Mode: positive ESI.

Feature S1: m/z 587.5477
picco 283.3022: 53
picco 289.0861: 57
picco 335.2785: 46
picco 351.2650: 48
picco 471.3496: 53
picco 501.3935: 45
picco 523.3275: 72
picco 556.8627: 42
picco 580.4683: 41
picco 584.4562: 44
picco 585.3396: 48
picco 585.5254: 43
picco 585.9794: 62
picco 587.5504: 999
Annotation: Tentative composition C36H72N2NaO2+. Another ion of the same compound would help confirm this. It comes off at 659 s.

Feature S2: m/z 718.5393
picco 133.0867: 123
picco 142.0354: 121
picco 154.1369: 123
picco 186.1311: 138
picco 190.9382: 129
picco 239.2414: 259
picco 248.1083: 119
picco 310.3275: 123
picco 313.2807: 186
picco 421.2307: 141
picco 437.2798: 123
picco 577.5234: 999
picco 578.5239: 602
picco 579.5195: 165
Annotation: Composition C39H77NO8P+; not identified further. It comes off at 787 s.

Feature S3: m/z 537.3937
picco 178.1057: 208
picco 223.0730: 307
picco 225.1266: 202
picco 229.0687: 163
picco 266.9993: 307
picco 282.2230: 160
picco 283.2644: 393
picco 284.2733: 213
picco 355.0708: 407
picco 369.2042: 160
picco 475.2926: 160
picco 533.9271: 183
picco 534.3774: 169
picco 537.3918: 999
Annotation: Tentative composition C35H53O4+. A better scan would help confirm this. Some main peaks are unassigned, so the spectrum may be mixed. It comes off at 539 s.

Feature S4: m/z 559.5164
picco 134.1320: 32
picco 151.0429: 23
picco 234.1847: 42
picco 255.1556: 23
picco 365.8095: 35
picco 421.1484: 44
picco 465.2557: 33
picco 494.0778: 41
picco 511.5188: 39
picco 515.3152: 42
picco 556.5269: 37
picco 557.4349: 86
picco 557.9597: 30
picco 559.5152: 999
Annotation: Tentative composition C34H68N2NaO2+. Another ion of the same compound would help confirm this. It comes off at 644 s.

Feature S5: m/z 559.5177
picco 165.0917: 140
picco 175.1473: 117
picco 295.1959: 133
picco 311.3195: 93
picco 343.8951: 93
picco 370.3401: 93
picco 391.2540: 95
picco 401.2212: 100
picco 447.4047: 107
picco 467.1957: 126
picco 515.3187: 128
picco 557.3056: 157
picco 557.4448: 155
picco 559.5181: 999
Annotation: Tentative composition C34H68N2NaO2+. Another ion of the same compound would help confirm this. It comes off at 639 s.

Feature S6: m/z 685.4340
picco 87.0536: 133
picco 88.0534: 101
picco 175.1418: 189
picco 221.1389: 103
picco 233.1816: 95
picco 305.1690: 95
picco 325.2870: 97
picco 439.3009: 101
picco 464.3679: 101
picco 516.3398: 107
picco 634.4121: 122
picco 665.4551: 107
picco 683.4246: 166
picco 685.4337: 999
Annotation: Composition C42H63NaO4P+; not identified further. Another ion of the same compound would help confirm this. It comes off at 603 s.

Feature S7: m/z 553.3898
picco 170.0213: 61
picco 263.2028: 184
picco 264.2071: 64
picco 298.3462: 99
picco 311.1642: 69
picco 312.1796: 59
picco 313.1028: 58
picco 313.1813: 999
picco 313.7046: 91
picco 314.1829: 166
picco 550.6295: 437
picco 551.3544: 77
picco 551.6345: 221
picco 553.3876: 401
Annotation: Tentative composition C30H58NaO5S+. A better scan would help confirm this. Estimated probability 0.64. It comes off at 665 s.
Structure candidates for C30H58O5S [M+Na]+, most likely first: 20% Didodecyl 3,3'-sulphinylbispropionate, CCCCCCCCCCCCOC(=O)CC[S+]([O-])CCC(=O)OCCCCCCCCCCCC; 80% something else
Assigned peaks: 553.3876 = precursor; 311.1642 = C15H28NaO3S+; 263.2028 = C14H31O2S+

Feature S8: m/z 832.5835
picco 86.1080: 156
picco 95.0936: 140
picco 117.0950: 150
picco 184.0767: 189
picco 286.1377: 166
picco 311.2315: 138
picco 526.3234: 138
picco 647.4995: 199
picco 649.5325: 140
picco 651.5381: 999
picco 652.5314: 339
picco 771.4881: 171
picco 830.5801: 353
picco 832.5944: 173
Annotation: Tentatively the lipid PC 40:7 (C48H82NO8P, [M+H]+). Estimated probability 0.64. It comes off at 687 s.
Assigned peaks: 832.5944 = precursor; 526.3234 = C32H47O4P+•; 184.0767 = C12H10NO+

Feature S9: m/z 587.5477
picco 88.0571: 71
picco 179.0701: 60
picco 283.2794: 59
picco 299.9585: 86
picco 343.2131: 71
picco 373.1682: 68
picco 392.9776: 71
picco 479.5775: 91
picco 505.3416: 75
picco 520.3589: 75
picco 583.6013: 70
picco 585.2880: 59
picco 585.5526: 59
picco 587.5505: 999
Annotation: Tentative composition C36H72N2NaO2+. Another ion of the same compound would help confirm this. It comes off at 663 s.

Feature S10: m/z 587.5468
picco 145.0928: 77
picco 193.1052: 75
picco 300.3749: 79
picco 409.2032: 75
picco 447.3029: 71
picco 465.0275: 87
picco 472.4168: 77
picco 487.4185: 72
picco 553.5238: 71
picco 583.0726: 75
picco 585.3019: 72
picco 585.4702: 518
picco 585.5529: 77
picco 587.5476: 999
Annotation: Tentative composition C36H72N2NaO2+. Another ion of the same compound would help confirm this. It comes off at 648 s.

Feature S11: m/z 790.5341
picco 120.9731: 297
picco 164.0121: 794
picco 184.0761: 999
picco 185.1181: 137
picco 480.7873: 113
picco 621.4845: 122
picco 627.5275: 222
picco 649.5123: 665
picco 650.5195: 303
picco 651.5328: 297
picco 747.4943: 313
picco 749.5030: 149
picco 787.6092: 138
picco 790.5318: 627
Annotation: Tentative composition C43H78NNaO8P+. Class: Glycerophospholipids. Estimated probability 0.74. It comes off at 718 s.
Assigned peaks: 790.5318 = precursor; 747.4943 = C41H73NaO8P+ (C2H5N lost); 185.1181 = C10H17O3+; 184.0761 = C12H10NO+

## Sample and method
Sample origin: Mus musculus
Mass spectrometer: maXis
Preparation in this study: Tissue and swab extracts in ethanol-water (9:1) or methanol-water (1:1) with sulfa drug internal standards; reverse phase C18 LC-MS, ESI positive, maXis impact HD QTOF.
Run details: genotype: specific pathogen free; method: extraction methanol-water (1:1); C18 positive ESI; sex: female; extract: methanol-water (1:1); health: healthy
Dataset: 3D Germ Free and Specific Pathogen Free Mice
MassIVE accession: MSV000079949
